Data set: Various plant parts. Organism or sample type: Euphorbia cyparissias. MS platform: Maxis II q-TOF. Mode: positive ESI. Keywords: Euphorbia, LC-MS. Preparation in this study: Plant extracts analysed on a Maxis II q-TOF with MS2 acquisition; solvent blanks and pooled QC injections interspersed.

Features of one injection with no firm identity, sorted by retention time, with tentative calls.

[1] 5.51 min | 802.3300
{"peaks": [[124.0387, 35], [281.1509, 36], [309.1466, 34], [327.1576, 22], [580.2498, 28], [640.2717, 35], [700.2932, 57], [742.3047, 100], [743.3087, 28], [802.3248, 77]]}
Fragment formulas: 742.3047 C38H48NO14+, 700.2932 C36H46NO13+. Likely formula C40H51NO16 ([M+H]+, ion C40H52NO16+). (p = 0.84)

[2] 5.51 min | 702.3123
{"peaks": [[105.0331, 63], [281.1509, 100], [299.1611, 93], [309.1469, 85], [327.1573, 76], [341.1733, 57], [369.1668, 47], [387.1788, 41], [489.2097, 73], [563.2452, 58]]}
Fragment formulas: 489.2097 C26H33O9+, 327.1573 C20H23O4+, 309.1469 C20H21O3+, 105.0331 C7H5O+. Ion formula C36H48NO13+; adduct and structure open. (p = 0.96)

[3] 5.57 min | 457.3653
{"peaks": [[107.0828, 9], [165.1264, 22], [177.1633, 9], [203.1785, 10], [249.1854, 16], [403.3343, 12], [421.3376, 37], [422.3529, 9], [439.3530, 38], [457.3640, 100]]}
Fragments: 403.3343 C30H43+, 249.1854 C16H25O2+, 203.1785 C15H23+, 165.1264 C11H17O+. Ion formula probably C30H49O3+. (p = 0.90)

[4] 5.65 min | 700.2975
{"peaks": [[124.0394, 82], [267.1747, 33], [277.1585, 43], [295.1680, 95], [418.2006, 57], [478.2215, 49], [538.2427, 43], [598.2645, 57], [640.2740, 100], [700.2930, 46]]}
Fragments: 640.2740 C34H42NO11+, 598.2645 C32H40NO10+, 478.2215 C28H32NO6+, 418.2006 C26H28NO4+, 295.1680 C20H23O2+, 124.0394 C6H6NO2+. [M+H]+ of C36H45NO13; probably Jatrophane 1, C=C1C(OC(C)=O)CC(OC(=O)c2cccnc2)C(C)(C)C=CC(C)C(=O)C2(OC(C)=O)CC(C)(OC(C)=O)C(OC(C)=O)C2C1OC(C)=O or a near isomer. (p = 0.79).
Ranked candidates for C36H45NO13 [M+H]+: Jatrophane 1, C=C1C(OC(C)=O)CC(OC(=O)c2cccnc2)C(C)(C)C=CC(C)C(=O)C2(OC(C)=O)CC(C)(OC(C)=O)C(OC(C)=O)C2C1OC(C)=O: 0.10; other: 0.90

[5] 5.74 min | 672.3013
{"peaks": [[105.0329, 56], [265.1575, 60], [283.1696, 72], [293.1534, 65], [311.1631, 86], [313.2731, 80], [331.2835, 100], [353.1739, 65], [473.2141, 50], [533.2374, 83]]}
Assigned ions: 533.2374 C28H37O10+, 313.2731 C19H37O3+, 311.1631 C20H23O3+, 283.1696 C19H23O2+. Ion formula C35H46NO12+; adduct and structure open. Likely class: Prenol lipids. (p = 1.00)

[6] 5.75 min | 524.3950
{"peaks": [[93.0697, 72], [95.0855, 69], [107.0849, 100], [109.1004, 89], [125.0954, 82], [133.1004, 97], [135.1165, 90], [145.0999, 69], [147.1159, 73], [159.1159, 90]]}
Assigned ions: 135.1165 C10H15+, 133.1004 C10H13+, 107.0849 C8H11+. Likely formula C30H50O6 ([M+NH4]+, ion C30H54NO6+). (p = 0.87)

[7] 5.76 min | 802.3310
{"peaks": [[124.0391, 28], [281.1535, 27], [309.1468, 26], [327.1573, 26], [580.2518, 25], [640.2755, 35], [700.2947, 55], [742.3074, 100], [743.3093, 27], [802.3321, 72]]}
Assigned ions: 742.3074 C38H48NO14+, 700.2947 C36H46NO13+, 640.2755 C34H42NO11+. Likely formula C40H51NO16 ([M+H]+, ion C40H52NO16+). (p = 0.84)

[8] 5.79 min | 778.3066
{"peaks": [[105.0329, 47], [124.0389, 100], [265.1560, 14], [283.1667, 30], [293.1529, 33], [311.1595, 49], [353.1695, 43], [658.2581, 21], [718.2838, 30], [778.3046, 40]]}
Likely formula C41H47NO14 ([M+H]+, ion C41H48NO14+). (p = 0.73).
Ranked candidates for C41H47NO14 [M+H]+: Kansuinin e, C=C1C(OC(C)=O)C(OC(=O)c2ccccc2)C(OC(=O)c2cccnc2)C(C)(C)C2OC2C(C)C(=O)C2(OC(C)=O)CC(C)C(OC(C)=O)C2C1OC(C)=O: 0.14; other: 0.86

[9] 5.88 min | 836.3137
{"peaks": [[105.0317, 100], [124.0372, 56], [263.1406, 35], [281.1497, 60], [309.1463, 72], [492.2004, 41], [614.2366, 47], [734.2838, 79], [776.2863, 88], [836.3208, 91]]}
Unassigned.

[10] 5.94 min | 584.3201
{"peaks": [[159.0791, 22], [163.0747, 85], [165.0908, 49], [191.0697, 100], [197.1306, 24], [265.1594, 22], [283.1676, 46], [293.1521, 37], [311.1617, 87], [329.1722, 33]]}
Unassigned.

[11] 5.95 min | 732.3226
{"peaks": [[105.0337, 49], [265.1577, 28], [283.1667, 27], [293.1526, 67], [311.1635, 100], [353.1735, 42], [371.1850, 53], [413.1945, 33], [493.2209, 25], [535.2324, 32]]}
Likely formula C37H46O14 ([M+NH4]+, ion C37H50NO14+). This scan alone may not settle the call. (p = 0.93)

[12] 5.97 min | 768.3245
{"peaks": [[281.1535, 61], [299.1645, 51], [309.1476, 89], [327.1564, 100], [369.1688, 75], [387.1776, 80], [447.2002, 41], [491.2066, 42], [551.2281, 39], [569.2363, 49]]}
Assigned ions: 387.1776 C22H27O6+, 309.1476 C20H21O3+. Likely formula C40H46O14 ([M+NH4]+, ion C40H50NO14+). (p = 0.96)

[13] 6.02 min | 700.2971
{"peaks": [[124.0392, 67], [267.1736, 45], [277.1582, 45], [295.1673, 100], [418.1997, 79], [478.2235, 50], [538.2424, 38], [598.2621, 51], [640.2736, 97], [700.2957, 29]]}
Fragments: 640.2736 C34H42NO11+, 418.1997 C26H28NO4+, 295.1673 C20H23O2+, 124.0392 C6H6NO2+. [M+H]+ of C36H45NO13; probably Jatrophane 1, C=C1C(OC(C)=O)CC(OC(=O)c2cccnc2)C(C)(C)C=CC(C)C(=O)C2(OC(C)=O)CC(C)(OC(C)=O)C(OC(C)=O)C2C1OC(C)=O or a near isomer. (p = 0.78)

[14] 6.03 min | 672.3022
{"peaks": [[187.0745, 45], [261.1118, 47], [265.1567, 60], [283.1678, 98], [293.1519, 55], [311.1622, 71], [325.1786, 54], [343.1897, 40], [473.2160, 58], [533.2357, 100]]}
Fragment formulas: 533.2357 C28H37O10+, 283.1678 C19H23O2+. Tentatively C=C1C(OC(C)=O)C(OC(C)=O)C(=O)C(C)(C)C=CC(C)C(=O)C2(OC(C)=O)CC(C)C(OC(C)=O)C2C1OC(=O)c1ccccc1 or a related isomer (C35H42O12, [M+NH4]+). (p = 0.52)

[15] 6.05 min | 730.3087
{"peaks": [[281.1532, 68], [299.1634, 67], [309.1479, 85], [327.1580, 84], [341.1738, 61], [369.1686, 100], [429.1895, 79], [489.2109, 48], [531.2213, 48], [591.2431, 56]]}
Fragment formulas: 369.1686 C22H25O5+, 309.1479 C20H21O3+. Tentatively C=C1C(OC(=O)c2ccccc2)C(OC(C)=O)C(=O)C(C)(C)C=CC(C)C(=O)C2(OC(C)=O)CC(C)(OC(C)=O)C(OC(C)=O)C2C1OC(C)=O or a related isomer (C37H44O14, [M+NH4]+). (p = 0.51)

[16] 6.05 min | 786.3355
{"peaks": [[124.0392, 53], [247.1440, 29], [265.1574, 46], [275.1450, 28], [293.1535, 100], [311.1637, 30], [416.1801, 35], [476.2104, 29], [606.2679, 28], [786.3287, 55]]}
Ion formula probably C40H52NO15+. (p = 0.65).
Ranked candidates for C40H51NO15 [M+H]+: Euphodendrophane F, (rel)-, CC(=O)OCC1=CC2C(OC(C)=O)C(C)(OC(C)=O)CC2(OC(C)=O)C(=O)C(C)C=CC(C)(C)C(OC(=O)c2cccnc2)C(OC(C)=O)C1OC(=O)C(C)C: 0.38; other: 0.62

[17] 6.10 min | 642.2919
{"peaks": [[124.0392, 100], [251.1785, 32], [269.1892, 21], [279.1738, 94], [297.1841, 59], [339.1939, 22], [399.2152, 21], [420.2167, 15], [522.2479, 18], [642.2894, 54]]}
Peaks explained: 297.1841 C20H25O2+, 279.1738 C20H23O+, 124.0392 C6H6NO2+. Tentatively C=C1C(OC(C)=O)CC(OC(=O)c2cccnc2)C(C)(C)C=CC(C)C(=O)C2(OC(C)=O)CC(C)C(OC(C)=O)C2C1OC(C)=O or a related isomer (C34H43NO11, [M+H]+). (p = 0.51).
Ranked candidates for C34H43NO11 [M+H]+: C=C1C(OC(C)=O)CC(OC(=O)c2cccnc2)C(C)(C)C=CC(C)C(=O)C2(OC(C)=O)CC(C)C(OC(C)=O)C2C1OC(C)=O: 0.27; C=C1CC(OC(C)=O)C(OC(=O)c2cccnc2)C(C)(C)C=CC(C)C(=O)C2(OC(C)=O)CC(C)C(OC(C)=O)C2C1OC(C)=O: 0.07; other: 0.66

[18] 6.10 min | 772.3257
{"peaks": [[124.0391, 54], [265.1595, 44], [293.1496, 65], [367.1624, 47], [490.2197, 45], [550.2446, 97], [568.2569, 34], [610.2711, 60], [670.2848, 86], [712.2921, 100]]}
Precursor loses C6H10O5 to 610.2711.

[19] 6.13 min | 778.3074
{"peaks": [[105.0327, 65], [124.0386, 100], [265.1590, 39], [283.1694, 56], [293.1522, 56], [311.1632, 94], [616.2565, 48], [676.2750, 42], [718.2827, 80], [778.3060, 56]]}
Fragments: 718.2827 C39H44NO12+, 311.1632 C20H23O3+, 293.1522 C20H21O2+, 283.1694 C19H23O2+, 124.0386 C6H6NO2+, 105.0327 C7H5O+. Likely formula C41H47NO14 ([M+H]+, ion C41H48NO14+). (p = 0.80).
Ranked candidates for C41H47NO14 [M+H]+: Kansuinin e, C=C1C(OC(C)=O)C(OC(=O)c2ccccc2)C(OC(=O)c2cccnc2)C(C)(C)C2OC2C(C)C(=O)C2(OC(C)=O)CC(C)C(OC(C)=O)C2C1OC(C)=O: 0.11; other: 0.89

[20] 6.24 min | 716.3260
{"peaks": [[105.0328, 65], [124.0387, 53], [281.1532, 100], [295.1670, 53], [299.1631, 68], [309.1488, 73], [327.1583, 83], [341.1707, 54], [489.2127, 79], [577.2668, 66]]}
Ion formula probably C37H50NO13+. This scan alone may not settle the call. (p = 0.81)

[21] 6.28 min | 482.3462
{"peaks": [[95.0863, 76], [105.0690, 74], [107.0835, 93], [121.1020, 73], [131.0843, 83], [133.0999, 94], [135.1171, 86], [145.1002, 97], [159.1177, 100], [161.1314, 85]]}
Low-mass fragments fit 159.1177 C12H15+, 135.1171 C10H15+, 95.0863 C7H11+.

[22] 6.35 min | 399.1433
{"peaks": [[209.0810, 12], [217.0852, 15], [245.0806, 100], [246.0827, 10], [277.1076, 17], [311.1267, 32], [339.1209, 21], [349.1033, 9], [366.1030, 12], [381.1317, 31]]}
Fragment formulas: 311.1267 C19H19O4+, 245.0806 C14H13O4+. Likely formula C22H22O7 ([M+H]+, ion C22H23O7+). (p = 0.85)

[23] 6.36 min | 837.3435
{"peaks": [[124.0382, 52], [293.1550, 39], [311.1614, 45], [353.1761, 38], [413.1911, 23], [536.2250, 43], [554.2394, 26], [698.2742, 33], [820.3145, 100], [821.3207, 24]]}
Precursor loses NH3 to 820.3145.

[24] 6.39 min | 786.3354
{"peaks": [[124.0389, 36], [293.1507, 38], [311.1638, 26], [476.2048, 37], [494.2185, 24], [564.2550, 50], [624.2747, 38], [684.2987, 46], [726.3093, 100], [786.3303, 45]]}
Assigned ions: 726.3093 C38H48NO13+, 684.2987 C36H46NO12+, 494.2185 C28H32NO7+, 476.2048 C28H30NO6+, 311.1638 C20H23O3+, 124.0389 C6H6NO2+. Likely formula C40H51NO15 ([M+H]+, ion C40H52NO15+). (p = 0.79).
Ranked candidates for C40H51NO15 [M+H]+: Euphodendrophane F, (rel)-, CC(=O)OCC1=CC2C(OC(C)=O)C(C)(OC(C)=O)CC2(OC(C)=O)C(=O)C(C)C=CC(C)(C)C(OC(=O)c2cccnc2)C(OC(C)=O)C1OC(=O)C(C)C: 0.12; other: 0.88

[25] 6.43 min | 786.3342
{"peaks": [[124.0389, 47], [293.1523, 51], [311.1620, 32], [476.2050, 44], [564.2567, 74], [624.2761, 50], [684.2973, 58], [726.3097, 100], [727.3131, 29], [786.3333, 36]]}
Fragment formulas: 726.3097 C38H48NO13+, 684.2973 C36H46NO12+, 564.2567 C32H38NO8+, 476.2050 C28H30NO6+, 293.1523 C20H21O2+, 124.0389 C6H6NO2+. Likely formula C40H51NO15 ([M+H]+, ion C40H52NO15+). (p = 0.79).
Ranked candidates for C40H51NO15 [M+H]+: Euphodendrophane F, (rel)-, CC(=O)OCC1=CC2C(OC(C)=O)C(C)(OC(C)=O)CC2(OC(C)=O)C(=O)C(C)C=CC(C)(C)C(OC(=O)c2cccnc2)C(OC(C)=O)C1OC(=O)C(C)C: 0.12; other: 0.88

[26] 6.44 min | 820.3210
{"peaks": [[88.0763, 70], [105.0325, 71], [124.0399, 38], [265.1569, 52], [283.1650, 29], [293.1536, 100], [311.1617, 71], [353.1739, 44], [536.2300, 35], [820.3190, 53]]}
Ion formula probably C43H50NO15+. This scan alone may not settle the call. (p = 0.71)

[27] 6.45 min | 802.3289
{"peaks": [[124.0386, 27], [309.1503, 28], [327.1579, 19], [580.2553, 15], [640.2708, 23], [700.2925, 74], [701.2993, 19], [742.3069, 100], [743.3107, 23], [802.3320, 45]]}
Peaks explained: 742.3069 C38H48NO14+, 700.2925 C36H46NO13+. Likely formula C40H51NO16 ([M+H]+, ion C40H52NO16+). (p = 0.84)

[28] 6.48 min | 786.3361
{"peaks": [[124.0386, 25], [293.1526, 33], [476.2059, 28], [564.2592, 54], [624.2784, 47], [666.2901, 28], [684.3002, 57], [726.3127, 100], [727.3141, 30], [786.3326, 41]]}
Peaks explained: 726.3127 C38H48NO13+, 684.3002 C36H46NO12+. Likely formula C40H51NO15 ([M+H]+, ion C40H52NO15+). (p = 0.79).
Ranked candidates for C40H51NO15 [M+H]+: Euphodendrophane F, (rel)-, CC(=O)OCC1=CC2C(OC(C)=O)C(C)(OC(C)=O)CC2(OC(C)=O)C(=O)C(C)C=CC(C)(C)C(OC(=O)c2cccnc2)C(OC(C)=O)C1OC(=O)C(C)C: 0.12; other: 0.88

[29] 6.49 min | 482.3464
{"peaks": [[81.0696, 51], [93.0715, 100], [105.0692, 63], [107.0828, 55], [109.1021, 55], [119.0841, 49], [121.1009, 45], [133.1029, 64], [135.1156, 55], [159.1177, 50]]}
Ion formula C27H48NO6+; adduct and structure open. This scan alone may not settle the call. (p = 0.97)

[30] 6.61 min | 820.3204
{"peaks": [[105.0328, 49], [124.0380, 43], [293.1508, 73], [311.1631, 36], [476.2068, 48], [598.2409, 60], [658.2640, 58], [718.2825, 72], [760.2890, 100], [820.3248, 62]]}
No confident match or formula.

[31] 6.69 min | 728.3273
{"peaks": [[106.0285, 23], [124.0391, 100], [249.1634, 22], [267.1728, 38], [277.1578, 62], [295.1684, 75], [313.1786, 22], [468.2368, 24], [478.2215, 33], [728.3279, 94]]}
Assigned ions: 295.1684 C20H23O2+, 277.1578 C20H21O+, 267.1728 C19H23O+, 124.0391 C6H6NO2+. Ion formula probably C38H50NO13+. (p = 0.67)

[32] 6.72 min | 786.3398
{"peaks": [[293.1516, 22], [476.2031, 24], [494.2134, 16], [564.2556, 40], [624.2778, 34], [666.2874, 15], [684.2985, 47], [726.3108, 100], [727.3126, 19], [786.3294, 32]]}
Peaks explained: 726.3108 C38H48NO13+, 684.2985 C36H46NO12+. Likely formula C40H51NO15 ([M+H]+, ion C40H52NO15+). (p = 0.79).
Ranked candidates for C40H51NO15 [M+H]+: Euphodendrophane F, (rel)-, CC(=O)OCC1=CC2C(OC(C)=O)C(C)(OC(C)=O)CC2(OC(C)=O)C(=O)C(C)C=CC(C)(C)C(OC(=O)c2cccnc2)C(OC(C)=O)C1OC(=O)C(C)C: 0.12; other: 0.88

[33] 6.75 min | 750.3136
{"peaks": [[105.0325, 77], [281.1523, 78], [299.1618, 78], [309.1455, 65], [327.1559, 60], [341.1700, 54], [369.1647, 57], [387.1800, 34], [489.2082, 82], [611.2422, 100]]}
Fragment formulas: 489.2082 C26H33O9+, 299.1618 C19H23O3+, 281.1523 C19H21O2+. Ion formula C40H48NO13+; adduct and structure open. (p = 0.98)

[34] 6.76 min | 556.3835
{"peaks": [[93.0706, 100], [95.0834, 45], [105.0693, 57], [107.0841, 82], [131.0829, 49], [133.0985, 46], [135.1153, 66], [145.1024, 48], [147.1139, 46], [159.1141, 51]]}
Low-mass fragments fit 145.1024 C11H13+, 93.0706 C7H9+.
